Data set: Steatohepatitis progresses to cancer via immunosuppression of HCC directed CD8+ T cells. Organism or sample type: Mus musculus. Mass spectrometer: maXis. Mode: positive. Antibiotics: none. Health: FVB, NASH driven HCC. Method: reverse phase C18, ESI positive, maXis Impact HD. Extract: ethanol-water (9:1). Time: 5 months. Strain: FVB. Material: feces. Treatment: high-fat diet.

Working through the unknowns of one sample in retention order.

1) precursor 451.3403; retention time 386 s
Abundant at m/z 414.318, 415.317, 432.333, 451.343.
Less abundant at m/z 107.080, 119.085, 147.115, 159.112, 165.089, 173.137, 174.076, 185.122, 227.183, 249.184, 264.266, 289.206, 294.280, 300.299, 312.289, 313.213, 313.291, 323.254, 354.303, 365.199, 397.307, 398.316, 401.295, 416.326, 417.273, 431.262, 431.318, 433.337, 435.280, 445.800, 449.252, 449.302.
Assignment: Mass differences fit 3 H2O to 397.307. Tentative composition C27H47O5+.

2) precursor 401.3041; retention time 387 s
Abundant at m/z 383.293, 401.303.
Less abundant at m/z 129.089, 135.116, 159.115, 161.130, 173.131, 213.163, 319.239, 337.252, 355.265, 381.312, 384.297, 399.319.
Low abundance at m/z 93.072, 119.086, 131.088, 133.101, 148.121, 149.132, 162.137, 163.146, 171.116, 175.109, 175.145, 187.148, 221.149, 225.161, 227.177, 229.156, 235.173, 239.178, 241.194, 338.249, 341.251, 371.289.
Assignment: Mass differences fit H2O to 383.293, C2H6O to 355.265. [M+H-2H2O]+ of C26H44O5; a weak lead is CCOC(=O)CCC(C)C1CCC2C3C(O)C(O)C4CC(O)CCC4(C)C3CCC12C or something close to it. Likely class: Steroids and steroid derivatives. Estimated probability 0.51.
Possible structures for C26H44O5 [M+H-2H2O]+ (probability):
  CCOC(=O)CCC(C)C1CCC2C3C(O)C(O)C4CC(O)CCC4(C)C3CCC12C, p=40%
  other, p=60%

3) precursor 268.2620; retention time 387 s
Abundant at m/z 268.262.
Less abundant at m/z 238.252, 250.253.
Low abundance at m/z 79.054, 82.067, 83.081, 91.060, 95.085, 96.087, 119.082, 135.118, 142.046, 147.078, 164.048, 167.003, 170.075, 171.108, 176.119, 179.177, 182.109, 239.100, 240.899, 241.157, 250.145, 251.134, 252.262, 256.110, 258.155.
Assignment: Mass differences fit H2O to 250.253, CH2O to 238.252. Ion C17H34NO+, likely [M+H]+ of C17H33NO; structure open.

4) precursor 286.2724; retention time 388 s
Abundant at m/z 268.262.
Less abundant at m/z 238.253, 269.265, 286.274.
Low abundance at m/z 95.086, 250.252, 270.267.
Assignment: Mass differences fit H2O to 268.262. [M+H]+ of C17H35NO2; a weak lead is 1-aminoheptadec-3-ene-1,2-diol, CCCCCCCCCCCCCC=CC(O)C(N)O or something close to it. Estimated probability 0.51.

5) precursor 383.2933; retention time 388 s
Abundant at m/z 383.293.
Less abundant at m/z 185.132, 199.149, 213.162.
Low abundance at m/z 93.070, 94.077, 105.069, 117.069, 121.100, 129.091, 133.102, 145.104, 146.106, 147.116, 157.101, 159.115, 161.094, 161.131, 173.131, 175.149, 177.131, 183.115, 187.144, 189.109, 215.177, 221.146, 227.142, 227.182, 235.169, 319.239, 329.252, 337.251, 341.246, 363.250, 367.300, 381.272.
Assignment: Mass differences fit C3H6 to 341.246, C2H6O to 337.251. Tentative composition C26H39O2+. Estimated probability 0.63.

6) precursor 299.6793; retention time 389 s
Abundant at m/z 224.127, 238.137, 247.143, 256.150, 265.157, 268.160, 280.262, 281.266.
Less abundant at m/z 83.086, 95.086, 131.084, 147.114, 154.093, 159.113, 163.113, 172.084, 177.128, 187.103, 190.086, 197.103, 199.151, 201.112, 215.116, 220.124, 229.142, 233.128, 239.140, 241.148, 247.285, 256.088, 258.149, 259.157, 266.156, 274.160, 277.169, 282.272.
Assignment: By mass alone: 95.086 C7H11+, 83.086 C6H11+.

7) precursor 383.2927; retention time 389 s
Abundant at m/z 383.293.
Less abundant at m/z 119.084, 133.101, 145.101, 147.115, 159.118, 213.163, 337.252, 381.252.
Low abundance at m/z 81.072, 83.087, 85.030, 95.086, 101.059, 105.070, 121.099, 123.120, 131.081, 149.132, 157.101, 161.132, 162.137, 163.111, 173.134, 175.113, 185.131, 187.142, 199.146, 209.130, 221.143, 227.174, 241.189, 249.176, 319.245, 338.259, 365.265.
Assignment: Mass differences fit C2H6O to 337.252. Tentative composition C26H39O2+. Estimated probability 0.78.
Possible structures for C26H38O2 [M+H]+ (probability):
  Quingestrone, CC(=O)C1CCC2C3CC=C4C=C(OC5CCCC5)CCC4(C)C3CCC12C, p=10%
  C=C1CCC(C(C)CCC=C(C)C(=O)OC)C2C1CCC1=CCCC3(C)C1C23, p=3%
  other, p=87%

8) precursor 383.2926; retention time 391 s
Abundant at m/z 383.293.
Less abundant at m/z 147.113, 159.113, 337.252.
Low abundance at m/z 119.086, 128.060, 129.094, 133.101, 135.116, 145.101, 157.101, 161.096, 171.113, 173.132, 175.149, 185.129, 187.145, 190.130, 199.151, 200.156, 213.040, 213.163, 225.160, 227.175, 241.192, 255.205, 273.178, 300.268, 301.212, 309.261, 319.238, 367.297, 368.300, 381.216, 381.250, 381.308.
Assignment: Mass differences fit C2H6O to 337.252. The ion is C26H39O2+.

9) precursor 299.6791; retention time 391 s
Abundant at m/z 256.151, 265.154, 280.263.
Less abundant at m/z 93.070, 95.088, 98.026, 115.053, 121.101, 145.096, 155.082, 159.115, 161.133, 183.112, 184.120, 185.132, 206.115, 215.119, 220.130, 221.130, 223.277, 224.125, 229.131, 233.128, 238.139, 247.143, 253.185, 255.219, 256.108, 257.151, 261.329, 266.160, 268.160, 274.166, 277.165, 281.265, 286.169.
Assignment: By mass alone: 93.070 C7H9+.

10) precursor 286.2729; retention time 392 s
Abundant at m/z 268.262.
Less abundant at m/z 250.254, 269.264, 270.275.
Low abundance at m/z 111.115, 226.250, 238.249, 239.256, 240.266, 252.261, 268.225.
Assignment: Mass differences fit H2O to 268.262. Ion C17H36NO2+, likely [M+H]+ of C17H35NO2; structure open. This scan alone may not settle the call. Estimated probability 0.78.

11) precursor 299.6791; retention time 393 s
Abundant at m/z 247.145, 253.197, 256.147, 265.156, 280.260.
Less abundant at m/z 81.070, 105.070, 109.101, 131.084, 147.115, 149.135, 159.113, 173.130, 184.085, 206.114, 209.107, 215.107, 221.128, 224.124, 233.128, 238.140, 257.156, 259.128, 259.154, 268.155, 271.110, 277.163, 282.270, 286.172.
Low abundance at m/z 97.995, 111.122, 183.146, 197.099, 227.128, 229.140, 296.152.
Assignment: By mass alone: 81.070 C6H9+.

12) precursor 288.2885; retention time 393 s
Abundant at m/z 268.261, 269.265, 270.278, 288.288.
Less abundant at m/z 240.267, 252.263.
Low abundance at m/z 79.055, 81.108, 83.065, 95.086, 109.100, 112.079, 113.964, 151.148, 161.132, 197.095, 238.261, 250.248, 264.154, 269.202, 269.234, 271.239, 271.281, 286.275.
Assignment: Mass differences fit H2O to 270.278. Ion C17H38NO2+, likely [M+H]+ of C17H37NO2; structure open. Estimated probability 0.79.

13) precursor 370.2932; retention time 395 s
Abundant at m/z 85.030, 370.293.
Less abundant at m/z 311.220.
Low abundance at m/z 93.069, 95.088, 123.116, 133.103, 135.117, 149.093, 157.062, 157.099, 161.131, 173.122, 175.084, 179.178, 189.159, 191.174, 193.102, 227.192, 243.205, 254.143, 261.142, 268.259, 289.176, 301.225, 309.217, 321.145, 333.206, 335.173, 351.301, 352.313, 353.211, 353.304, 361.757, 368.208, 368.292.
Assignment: Mass differences fit C3H9N to 311.220. The ion is C21H40NO4+.

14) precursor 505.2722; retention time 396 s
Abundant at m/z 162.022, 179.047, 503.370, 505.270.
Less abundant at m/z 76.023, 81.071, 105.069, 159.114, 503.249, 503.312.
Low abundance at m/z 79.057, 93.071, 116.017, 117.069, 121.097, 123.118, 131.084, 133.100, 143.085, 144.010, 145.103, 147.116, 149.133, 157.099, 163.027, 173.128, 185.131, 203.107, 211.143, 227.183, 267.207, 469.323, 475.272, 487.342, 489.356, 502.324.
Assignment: By mass alone: 149.133 C11H17+, 117.069 C9H9+, 105.069 C8H9+, 93.071 C7H9+, 81.071 C6H9+.

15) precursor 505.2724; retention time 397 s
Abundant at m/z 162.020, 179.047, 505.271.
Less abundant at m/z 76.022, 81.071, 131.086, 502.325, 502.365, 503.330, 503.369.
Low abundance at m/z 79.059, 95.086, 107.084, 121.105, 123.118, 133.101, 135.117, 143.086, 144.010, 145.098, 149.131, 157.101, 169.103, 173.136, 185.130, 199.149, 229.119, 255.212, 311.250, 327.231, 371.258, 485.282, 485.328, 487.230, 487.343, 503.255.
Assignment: By mass alone: 157.101 C12H13+, 135.117 C10H15+, 133.101 C10H13+, 131.086 C10H11+, 95.086 C7H11+.

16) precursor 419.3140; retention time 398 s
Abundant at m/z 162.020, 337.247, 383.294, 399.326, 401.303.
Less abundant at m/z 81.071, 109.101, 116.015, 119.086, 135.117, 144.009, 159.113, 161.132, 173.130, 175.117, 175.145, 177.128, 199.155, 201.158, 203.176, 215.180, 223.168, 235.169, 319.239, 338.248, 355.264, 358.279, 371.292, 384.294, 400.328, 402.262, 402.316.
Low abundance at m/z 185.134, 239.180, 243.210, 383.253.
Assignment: Mass differences fit H2O to 401.303, 2 H2O to 383.294. The ion is C26H43O4+.
